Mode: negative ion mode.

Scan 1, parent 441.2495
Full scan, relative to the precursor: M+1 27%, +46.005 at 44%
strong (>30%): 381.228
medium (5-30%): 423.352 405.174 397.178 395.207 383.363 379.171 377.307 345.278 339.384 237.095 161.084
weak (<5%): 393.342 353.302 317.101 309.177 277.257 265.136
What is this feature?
Ion formula probably C23H37O8-. Elutes at 61.8 min. Energy setting: 35.
Assigned peaks: 395.207 C21H31O7- (loss of C2H6O); 381.228 C21H33O6- (loss of C2H4O2)

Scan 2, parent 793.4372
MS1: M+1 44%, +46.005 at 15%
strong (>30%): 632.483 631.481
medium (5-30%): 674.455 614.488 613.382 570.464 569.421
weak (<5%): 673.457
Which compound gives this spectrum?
Composition C42H65O14-; not identified further. A better scan would help confirm this. Much of the strong signal is not assigned to this ion. Elutes at 61.7 min. Energy setting: 35.

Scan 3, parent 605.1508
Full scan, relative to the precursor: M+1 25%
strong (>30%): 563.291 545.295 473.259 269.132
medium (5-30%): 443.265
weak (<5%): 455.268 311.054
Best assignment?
Ion formula probably C28H29O15-. A better scan would help confirm this. Much of the strong signal is not assigned to this ion. Elutes at 61.3 min. Energy setting: 35.

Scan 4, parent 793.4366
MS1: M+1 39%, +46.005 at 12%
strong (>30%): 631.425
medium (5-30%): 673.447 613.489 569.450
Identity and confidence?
Composition C42H65O14-; not identified further. A better scan would help confirm this. Elutes at 61.8 min. Energy setting: 35.

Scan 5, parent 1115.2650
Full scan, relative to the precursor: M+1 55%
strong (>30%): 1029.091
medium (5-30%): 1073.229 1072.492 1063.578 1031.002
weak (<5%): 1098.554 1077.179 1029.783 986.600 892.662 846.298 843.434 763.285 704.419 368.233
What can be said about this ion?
Ion formula probably C54H51O26-. Another ion of the same compound would help confirm this. Much of the strong signal is not assigned to this ion. Elutes at 61.3 min. Energy setting: 35.

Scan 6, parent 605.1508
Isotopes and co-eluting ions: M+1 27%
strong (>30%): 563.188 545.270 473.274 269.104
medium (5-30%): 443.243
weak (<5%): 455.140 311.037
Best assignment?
Composition C28H29O15-; not identified further. A better scan would help confirm this. Much of the strong signal is not assigned to this ion. Elutes at 61.8 min. Energy setting: 35.

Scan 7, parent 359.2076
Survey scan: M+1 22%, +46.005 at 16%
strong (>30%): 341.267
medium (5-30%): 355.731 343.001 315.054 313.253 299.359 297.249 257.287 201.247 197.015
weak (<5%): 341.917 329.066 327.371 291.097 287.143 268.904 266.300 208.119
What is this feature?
Ion formula probably C18H31O7-. Much of the strong signal is not assigned to this ion. Elutes at 61.3 min. Energy setting: 35.

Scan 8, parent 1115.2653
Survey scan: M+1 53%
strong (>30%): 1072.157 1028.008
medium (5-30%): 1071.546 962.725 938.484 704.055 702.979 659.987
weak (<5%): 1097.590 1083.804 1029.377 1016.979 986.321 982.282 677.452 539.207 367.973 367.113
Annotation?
Ion formula probably C54H51O26-. Another ion of the same compound would help confirm this. Much of the strong signal is not assigned to this ion. Elutes at 61.5 min. Energy setting: 35.

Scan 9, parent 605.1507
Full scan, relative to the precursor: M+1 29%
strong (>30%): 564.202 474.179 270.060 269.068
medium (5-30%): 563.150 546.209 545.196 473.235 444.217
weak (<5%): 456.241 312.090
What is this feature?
Ion formula probably C28H29O15-. Much of the strong signal is not assigned to this ion. Elutes at 61.3 min. Energy setting: 35.

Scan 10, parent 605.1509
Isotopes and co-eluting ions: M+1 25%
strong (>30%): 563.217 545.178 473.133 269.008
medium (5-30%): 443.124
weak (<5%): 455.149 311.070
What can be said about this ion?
Composition C28H29O15-; not identified further. A better scan would help confirm this. Elutes at 61.8 min. Energy setting: 35.

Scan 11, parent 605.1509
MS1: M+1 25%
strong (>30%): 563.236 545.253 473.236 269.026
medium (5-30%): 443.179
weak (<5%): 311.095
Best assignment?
Ion formula probably C28H29O15-. A better scan would help confirm this. Much of the strong signal is not assigned to this ion. Elutes at 61.4 min. Energy setting: 35.

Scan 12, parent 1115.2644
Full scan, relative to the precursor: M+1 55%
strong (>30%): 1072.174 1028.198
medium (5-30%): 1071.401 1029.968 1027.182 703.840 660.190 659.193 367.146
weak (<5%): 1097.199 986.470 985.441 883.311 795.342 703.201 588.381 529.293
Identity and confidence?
Ion formula probably C54H51O26-. Another ion of the same compound would help confirm this. Elutes at 61.4 min. Energy setting: 35.
Assigned peaks: 1028.198 C53H40O22-•; 1027.182 C49H39O25- (loss of C5H12O); 659.193 C39H31O10-

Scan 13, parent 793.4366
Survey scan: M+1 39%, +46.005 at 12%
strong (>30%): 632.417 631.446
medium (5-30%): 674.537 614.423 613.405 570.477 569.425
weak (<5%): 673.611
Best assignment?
Tentatively Wedelin, CC1(C)CCC2(C(=O)OC3OC(CO)C(O)C(O)C3O)CCC3(C)C(=CCC4C5(C)CCC(OC6OC(C(=O)O)C(O)C(O)C6O)C(C)(C)C5CCC43C)C2C1 or a related isomer (C42H66O14, [M-H]-). Class: Prenol lipids. A better scan would help confirm this. Elutes at 61.8 min. Energy setting: 35.
Assigned peaks: 632.417 C33H60O11-•
Structure candidates for C42H66O14 [M-H]-, most likely first: Wedelin, CC1(C)CCC2(C(=O)OC3OC(CO)C(O)C(O)C3O)CCC3(C)C(=CCC4C5(C)CCC(OC6OC(C(=O)O)C(O)C(O)C6O)C(C)(C)C5CCC43C)C2C1, p=0.14; none of these, p=0.86

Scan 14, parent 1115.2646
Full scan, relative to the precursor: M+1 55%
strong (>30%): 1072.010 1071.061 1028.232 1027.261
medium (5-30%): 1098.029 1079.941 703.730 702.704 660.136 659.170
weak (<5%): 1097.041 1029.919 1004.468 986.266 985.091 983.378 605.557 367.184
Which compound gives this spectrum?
Ion formula probably C54H51O26-. Another ion of the same compound would help confirm this. Elutes at 61.4 min. Energy setting: 35.

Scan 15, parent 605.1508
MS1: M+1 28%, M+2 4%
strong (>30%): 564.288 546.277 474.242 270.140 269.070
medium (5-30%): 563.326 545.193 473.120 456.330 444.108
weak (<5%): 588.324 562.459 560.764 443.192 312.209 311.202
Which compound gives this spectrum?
Ion formula probably C28H29O15-. Much of the strong signal is not assigned to this ion. Elutes at 62.1 min. Energy setting: 35.

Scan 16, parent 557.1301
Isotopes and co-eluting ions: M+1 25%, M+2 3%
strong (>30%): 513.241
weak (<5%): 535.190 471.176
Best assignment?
Ion formula probably C27H25O13-. A better scan would help confirm this. Much of the strong signal is not assigned to this ion. Elutes at 62.1 min. Energy setting: 35.

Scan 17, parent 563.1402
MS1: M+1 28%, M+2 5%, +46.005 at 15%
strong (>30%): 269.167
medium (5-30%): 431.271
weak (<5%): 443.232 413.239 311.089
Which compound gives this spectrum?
Ion formula probably C26H27O14-. Another ion of the same compound would help confirm this. Much of the strong signal is not assigned to this ion. Elutes at 61.4 min. Energy setting: 35.

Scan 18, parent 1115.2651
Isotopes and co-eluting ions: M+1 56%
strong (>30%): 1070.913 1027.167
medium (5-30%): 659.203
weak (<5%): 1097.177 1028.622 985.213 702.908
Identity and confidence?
Ion formula probably C54H51O26-. Another ion of the same compound would help confirm this. Much of the strong signal is not assigned to this ion. Elutes at 61.3 min. Energy setting: 35.

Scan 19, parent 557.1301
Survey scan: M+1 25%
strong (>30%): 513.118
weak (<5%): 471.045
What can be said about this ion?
Ion formula probably C27H25O13-. A better scan would help confirm this. Much of the strong signal is not assigned to this ion. Elutes at 62.0 min. Energy setting: 35.

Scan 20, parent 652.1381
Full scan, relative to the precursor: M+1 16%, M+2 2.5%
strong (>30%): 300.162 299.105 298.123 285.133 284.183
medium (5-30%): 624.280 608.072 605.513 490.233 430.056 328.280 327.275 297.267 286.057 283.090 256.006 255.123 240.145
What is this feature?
Ion formula probably C32H27O15-. The selected precursor is its M+1 isotope peak. Elutes at 61.3 min. Energy setting: 35.

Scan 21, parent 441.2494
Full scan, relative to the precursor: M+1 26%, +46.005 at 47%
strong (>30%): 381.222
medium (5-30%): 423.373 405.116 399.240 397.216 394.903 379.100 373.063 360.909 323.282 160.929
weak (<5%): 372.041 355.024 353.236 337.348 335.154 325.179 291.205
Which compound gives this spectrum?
Ion formula probably C23H37O8-. Much of the strong signal is not assigned to this ion. Elutes at 61.7 min. Energy setting: 35.

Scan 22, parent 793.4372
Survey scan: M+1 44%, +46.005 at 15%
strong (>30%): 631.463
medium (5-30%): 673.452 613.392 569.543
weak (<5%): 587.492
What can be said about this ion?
Composition C42H65O14-; not identified further. A better scan would help confirm this. Elutes at 61.7 min. Energy setting: 35.

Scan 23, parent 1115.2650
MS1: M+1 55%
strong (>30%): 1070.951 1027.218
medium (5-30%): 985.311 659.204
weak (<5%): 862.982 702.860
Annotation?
Ion formula probably C54H51O26-. Another ion of the same compound would help confirm this. Elutes at 61.2 min. Energy setting: 35.
Assigned peaks: 1027.218 C50H43O24- (loss of C4H8O2)

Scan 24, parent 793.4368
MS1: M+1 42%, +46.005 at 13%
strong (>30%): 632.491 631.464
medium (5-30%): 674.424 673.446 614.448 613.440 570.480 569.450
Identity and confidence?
Composition C42H65O14-; not identified further. A better scan would help confirm this. Much of the strong signal is not assigned to this ion. Elutes at 61.8 min. Energy setting: 35.

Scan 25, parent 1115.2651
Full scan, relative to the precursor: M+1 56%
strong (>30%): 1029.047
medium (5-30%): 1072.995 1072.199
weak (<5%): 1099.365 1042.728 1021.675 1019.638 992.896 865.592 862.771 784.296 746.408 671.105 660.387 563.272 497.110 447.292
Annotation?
Ion formula probably C54H51O26-. Another ion of the same compound would help confirm this. Much of the strong signal is not assigned to this ion. Elutes at 61.3 min. Energy setting: 35.

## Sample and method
Listed for the study as a whole: Petroselinum crispum, blank sample
Instrument: LTQ-FT (Thermo Fisher Scientific)
This injection: treatment: greenhouse grown, 34S labeled; cultivar: Paramount; tissue: shoot; organism: Petroselinum crispum
Study: LC-MS analysis of parsley
